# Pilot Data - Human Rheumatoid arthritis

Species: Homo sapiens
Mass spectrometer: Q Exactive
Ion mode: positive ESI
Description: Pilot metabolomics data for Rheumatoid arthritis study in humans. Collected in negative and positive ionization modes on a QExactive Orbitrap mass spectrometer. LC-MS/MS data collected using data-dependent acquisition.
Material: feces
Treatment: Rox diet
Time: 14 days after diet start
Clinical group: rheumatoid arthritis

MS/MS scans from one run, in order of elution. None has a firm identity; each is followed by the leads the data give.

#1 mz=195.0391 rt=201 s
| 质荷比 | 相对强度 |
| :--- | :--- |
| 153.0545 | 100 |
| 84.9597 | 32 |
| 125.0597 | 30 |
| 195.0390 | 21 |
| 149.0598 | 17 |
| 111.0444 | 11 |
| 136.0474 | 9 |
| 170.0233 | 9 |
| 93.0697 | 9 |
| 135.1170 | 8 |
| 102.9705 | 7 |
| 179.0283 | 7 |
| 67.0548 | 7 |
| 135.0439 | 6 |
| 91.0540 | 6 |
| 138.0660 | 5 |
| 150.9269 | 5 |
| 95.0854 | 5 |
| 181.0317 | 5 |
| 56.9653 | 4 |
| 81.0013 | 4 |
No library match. No formula scored well. Small ions: 111.0444 C6H7O2+.

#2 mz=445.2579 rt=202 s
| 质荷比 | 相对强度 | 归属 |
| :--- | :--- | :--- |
| 307.1697 | 100 |  |
| 445.2590 | 95 | C26H37O6+ (precursor) |
| 325.1800 | 89 | C21H25O3+ |
| 227.1432 | 77 | C16H19O+ |
| 409.2355 | 49 | C26H33O4+ (2 H2O lost) |
| 265.1592 | 46 | C19H21O+ |
| 99.0442 | 46 | C5H7O2+ |
| 367.1900 | 39 | C23H27O4+ (C3H10O2 lost) |
| 343.1899 | 36 | C21H27O4+ |
| 177.1637 | 36 | C13H21+ |
| 427.2449 | 33 |  |
| 339.1955 | 32 | C22H27O3+ |
| 315.2333 | 30 | C21H31O2+ |
| 191.1069 | 30 | C12H15O2+ |
| 177.0920 | 30 | C11H13O2+ |
| 225.1277 | 29 | C16H17O+ |
| 349.1796 | 29 | C23H25O3+ (C3H12O3 lost) |
| 149.0962 | 29 | C10H13O+ |
| 189.0907 | 28 | C12H13O2+ |
| 175.0752 | 27 | C11H11O2+ |
| 135.0805 | 26 | C9H11O+ |
| 211.1125 | 24 | C15H15O+ |
| 127.0754 | 24 | C7H11O2+ |
| 385.2001 | 24 | C23H29O5+ (C3H8O lost) |
| 391.2258 | 24 | C26H31O3+ (3 H2O lost) |
| 385.2385 | 22 | C24H33O4+ (C2H4O2 lost) |
| 367.2288 | 22 | C24H31O3+ (C2H6O3 lost) |
| 183.1172 | 22 | C14H15+ |
Tentative composition C26H37O6+.

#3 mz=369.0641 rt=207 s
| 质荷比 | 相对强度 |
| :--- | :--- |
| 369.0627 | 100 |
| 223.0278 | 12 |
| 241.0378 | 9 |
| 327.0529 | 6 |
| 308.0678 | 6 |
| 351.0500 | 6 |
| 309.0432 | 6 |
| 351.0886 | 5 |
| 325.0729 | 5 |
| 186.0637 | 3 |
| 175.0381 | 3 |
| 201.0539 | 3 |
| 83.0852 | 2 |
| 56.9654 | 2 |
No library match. No formula scored well. Losses from the precursor: C2H2O to 327.0529, C2H4O2 to 309.0432. Small ions: 83.0852 C6H11+.

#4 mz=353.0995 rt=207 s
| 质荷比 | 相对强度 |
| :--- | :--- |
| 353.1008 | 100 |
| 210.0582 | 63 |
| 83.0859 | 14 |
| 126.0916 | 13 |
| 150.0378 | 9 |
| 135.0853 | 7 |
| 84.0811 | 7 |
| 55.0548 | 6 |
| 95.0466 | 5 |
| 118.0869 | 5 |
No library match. No formula scored well. Small ions: 126.0916 C7H12NO+, 118.0869 C5H12NO2+, 84.0811 C5H10N+, 83.0859 C6H11+, 55.0548 C4H7+.

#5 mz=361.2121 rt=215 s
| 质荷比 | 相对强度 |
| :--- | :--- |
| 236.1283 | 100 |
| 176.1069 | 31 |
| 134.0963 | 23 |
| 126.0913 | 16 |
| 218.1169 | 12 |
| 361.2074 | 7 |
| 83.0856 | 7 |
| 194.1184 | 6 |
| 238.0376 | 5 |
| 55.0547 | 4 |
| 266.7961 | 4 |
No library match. Candidate ion formulas, none certain: C20H29N2O4+ (score 0.76, explains 90%). Top candidate: [M+H]+ of C20H28N2O4. Under C20H29N2O4+: fragments: 236.1283 C13H18NO3+, 218.1169 C13H16NO2+, 194.1184 C11H16NO2+, 176.1069 C11H14NO+, 134.0963 C9H12N+, 126.0913 C7H12NO+, 83.0856 C6H11+, 55.0547 C4H7+.

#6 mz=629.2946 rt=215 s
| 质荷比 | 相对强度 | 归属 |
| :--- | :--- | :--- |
| 327.1320 | 100 | C16H20N2NaO4+ |
| 202.0838 | 45 | C10H13NNaO2+ |
| 204.0628 | 29 | C9H11NNaO3+ |
| 325.1514 | 20 |  |
| 132.0419 | 8 | C6H7NNaO+ |
| 206.0790 | 8 | C9H13NNaO3+ |
| 303.1703 | 8 |  |
| 205.0711 | 7 |  |
| 81.0339 | 7 | C5H5O+ |
| 191.0552 | 6 | C7H11O6+ |
| 474.3495 | 6 |  |
| 56.9916 | 5 |  |
| 53.9559 | 5 |  |
C33H42N4NaO7+; most likely C33H42N4O7 as [M+Na]+. No structure assigned. Likely class: Tetrapyrroles and derivatives.

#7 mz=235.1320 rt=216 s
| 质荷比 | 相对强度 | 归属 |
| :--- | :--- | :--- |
| 137.0597 | 100 | C8H9O2+ (C6H10O lost) |
| 191.0885 | 45 |  |
| 182.0832 | 20 |  |
| 235.1315 | 10 | C14H19O3+ (precursor) |
| 200.0939 | 5 |  |
| 170.0830 | 5 |  |
| 93.0699 | 4 |  |
| 173.0782 | 4 |  |
| 110.0966 | 3 |  |
| 54.9958 | 3 |  |
| 83.0854 | 3 |  |
| 185.1012 | 3 |  |
| 175.0760 | 3 |  |
| 130.0159 | 3 |  |
| 147.0791 | 3 |  |
| 133.1003 | 2 |  |
| 128.9790 | 2 |  |
| 145.9117 | 2 |  |
C14H19O3+; most likely C14H18O3 as [M+H]+. No structure assigned.

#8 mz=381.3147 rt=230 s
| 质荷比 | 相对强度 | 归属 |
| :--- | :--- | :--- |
| 381.3152 | 100 | C27H41O+ (precursor) |
| 126.0916 | 24 |  |
| 95.0856 | 19 | C7H11+ |
| 109.1009 | 18 | C8H13+ |
| 83.0856 | 16 | C6H11+ |
| 159.1167 | 15 | C12H15+ |
| 107.0856 | 15 | C8H11+ |
| 155.0706 | 14 |  |
| 213.1638 | 13 | C16H21+ |
| 363.3033 | 13 | C27H39+ (H2O lost) |
| 81.0701 | 13 | C6H9+ |
| 145.1016 | 13 | C11H13+ |
| 55.0548 | 12 | C4H7+ |
| 343.1659 | 11 |  |
| 255.2108 | 11 | C19H27+ |
| 105.0702 | 11 | C8H9+ |
| 93.0699 | 10 | C7H9+ |
| 201.1637 | 10 | C15H21+ |
| 227.1786 | 9 | C17H23+ |
| 253.1952 | 8 | C19H25+ |
| 147.1163 | 8 | C11H15+ |
| 173.1329 | 7 | C13H17+ |
| 133.1012 | 7 | C10H13+ |
| 168.1016 | 7 |  |
| 149.1324 | 7 | C11H17+ |
| 119.0853 | 7 | C9H11+ |
| 135.1162 | 6 | C10H15+ |
| 215.1799 | 6 | C16H23+ |
Tentative composition C27H41O+.
